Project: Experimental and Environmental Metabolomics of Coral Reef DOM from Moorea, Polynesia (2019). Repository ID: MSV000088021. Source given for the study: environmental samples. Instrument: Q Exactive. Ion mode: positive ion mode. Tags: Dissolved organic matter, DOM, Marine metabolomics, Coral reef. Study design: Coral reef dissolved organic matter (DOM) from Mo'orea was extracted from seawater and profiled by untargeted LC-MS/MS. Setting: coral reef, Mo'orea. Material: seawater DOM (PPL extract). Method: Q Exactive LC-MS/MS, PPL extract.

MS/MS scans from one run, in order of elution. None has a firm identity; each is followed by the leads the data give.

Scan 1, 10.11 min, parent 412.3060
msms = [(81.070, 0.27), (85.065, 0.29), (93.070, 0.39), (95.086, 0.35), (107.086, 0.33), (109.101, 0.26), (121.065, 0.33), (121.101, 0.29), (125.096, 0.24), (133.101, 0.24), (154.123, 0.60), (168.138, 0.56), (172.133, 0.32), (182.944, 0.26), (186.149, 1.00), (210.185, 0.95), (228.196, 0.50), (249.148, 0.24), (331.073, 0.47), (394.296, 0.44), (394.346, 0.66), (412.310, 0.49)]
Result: Neutral losses: H2O to 394.296. Assigned ions: 210.185 C13H24NO+, 186.149 C10H20NO2+. Ion C23H42NO5+, likely [M+H]+ of C23H41NO5; structure open.

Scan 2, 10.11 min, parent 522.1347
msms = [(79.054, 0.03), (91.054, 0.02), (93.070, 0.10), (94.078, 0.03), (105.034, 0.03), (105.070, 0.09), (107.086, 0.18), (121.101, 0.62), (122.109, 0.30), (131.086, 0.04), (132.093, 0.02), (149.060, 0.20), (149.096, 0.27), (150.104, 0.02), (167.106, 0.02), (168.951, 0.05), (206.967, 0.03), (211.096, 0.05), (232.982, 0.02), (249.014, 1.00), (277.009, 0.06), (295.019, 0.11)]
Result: Low-mass fragments fit 149.096 C10H13O+, 121.101 C9H13+, 107.086 C8H11+, 105.070 C8H9+, 93.070 C7H9+. No confident formula. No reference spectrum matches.

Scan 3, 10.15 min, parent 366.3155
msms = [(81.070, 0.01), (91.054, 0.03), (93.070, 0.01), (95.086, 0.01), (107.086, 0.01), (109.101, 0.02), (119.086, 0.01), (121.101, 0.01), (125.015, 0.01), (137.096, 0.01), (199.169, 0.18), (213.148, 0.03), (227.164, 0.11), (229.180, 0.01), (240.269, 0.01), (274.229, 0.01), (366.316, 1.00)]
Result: Ion formula probably C26H40N+. A better scan would help confirm this.

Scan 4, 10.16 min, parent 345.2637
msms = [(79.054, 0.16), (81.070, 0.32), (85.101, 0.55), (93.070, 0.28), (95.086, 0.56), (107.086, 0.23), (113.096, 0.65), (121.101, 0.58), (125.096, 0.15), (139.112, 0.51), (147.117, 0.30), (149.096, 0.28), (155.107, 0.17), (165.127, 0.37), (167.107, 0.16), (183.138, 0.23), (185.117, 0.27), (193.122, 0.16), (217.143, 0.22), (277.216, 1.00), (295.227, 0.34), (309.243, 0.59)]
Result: Neutral losses: 2 H2O to 309.243. Assigned ions: 309.243 C19H33O3+, 277.216 C18H29O2+, 121.101 C9H13+, 113.096 C7H13O+. A weak lead: FA 18:1;O3 methyl ester, C19H36O5, [M+H]+.

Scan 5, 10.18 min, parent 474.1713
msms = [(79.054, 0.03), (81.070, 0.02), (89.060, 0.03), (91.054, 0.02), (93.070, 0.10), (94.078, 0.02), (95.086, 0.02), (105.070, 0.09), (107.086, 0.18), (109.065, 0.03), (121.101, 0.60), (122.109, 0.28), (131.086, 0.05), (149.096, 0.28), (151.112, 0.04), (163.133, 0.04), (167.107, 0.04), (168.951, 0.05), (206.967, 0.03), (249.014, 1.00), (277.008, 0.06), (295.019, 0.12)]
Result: Low-mass fragments fit 149.096 C10H13O+, 121.101 C9H13+, 107.086 C8H11+, 105.070 C8H9+, 93.070 C7H9+. No confident formula. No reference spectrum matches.

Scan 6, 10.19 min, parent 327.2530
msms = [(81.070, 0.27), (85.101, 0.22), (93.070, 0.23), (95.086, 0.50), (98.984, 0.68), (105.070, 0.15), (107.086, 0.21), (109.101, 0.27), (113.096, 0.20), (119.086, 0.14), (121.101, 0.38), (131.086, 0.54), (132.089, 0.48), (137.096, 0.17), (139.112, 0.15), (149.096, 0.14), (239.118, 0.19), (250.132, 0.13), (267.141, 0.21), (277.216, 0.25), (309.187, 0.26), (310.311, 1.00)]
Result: Ion C19H35O4+, likely [M+H]+ of C19H34O4; structure open.

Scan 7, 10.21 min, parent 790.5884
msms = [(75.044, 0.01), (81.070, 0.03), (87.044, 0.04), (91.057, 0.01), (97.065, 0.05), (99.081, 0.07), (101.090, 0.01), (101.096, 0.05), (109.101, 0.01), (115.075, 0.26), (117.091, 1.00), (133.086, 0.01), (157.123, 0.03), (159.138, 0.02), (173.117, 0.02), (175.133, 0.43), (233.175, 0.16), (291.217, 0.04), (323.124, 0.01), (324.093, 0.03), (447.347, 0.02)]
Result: Fragment formulas: 233.175 C12H25O4+, 175.133 C9H19O3+, 117.091 C6H13O2+, 115.075 C6H11O2+. [M+NH4]+ of C39H80O14, probably CC(O)COC(C)COC(C)COC(C)COC(C)COC(C)COC(C)COC(C)COC(C)COC(C)COC(C)COC(C)COC(C)CO. Class: Organooxygen compounds.
Chance of each structure for C39H80O14 [M+NH4]+: CC(O)COC(C)COC(C)COC(C)COC(C)COC(C)COC(C)COC(C)COC(C)COC(C)COC(C)COC(C)COC(C)CO (0.76) | something else (0.24)

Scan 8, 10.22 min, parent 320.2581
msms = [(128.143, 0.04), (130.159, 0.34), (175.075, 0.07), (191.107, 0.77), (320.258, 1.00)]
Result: Ion formula probably C20H34NO2+. A better scan would help confirm this.
